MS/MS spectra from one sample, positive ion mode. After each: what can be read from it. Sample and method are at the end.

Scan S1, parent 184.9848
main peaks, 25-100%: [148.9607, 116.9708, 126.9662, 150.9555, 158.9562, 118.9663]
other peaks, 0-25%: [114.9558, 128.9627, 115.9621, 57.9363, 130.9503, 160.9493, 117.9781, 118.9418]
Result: Reads as inorganic or metal-containing ion. Eluted at 12.2 min.

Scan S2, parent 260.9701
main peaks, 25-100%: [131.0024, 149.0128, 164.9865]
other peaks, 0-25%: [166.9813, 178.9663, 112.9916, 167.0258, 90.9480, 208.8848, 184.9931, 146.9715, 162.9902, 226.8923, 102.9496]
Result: Reads as metal adduct ion. Eluted at 12.5 min.

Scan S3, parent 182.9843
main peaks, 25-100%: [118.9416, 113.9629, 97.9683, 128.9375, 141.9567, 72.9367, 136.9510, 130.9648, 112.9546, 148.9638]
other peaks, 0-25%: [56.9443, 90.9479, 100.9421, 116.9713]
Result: Reads as inorganic or metal-containing ion. Eluted at 12.3 min.

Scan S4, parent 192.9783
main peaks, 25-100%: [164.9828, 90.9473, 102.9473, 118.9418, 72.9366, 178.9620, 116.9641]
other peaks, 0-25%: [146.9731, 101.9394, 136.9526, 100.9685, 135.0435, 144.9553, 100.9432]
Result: Reads as inorganic or metal-containing ion. Eluted at 12.3 min.

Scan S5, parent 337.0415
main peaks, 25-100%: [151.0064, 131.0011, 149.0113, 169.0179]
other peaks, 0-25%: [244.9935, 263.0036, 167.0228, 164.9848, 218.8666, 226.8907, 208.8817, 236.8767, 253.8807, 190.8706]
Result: Reads as metal adduct ion. Eluted at 12.4 min.

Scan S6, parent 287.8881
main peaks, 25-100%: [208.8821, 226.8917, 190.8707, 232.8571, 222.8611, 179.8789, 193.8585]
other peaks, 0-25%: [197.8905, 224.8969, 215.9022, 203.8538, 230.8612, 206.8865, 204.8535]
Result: Reads as inorganic or metal-containing ion. Eluted at 12.3 min.

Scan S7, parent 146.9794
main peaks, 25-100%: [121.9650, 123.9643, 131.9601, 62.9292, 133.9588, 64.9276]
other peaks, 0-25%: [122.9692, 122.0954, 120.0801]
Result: Reads as inorganic or metal-containing ion. Eluted at 12.2 min.

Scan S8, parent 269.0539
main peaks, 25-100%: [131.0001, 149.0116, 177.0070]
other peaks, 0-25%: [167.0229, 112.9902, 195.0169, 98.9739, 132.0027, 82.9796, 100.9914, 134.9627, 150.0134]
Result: Reads as metal adduct ion. Eluted at 12.4 min.

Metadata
MS platform: maXis
Study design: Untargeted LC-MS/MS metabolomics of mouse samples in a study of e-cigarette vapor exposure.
This injection: run type: blank; method: C18 reversed-phase UHPLC, positive mode, maXis Impact
Study: SEED - - E-cig
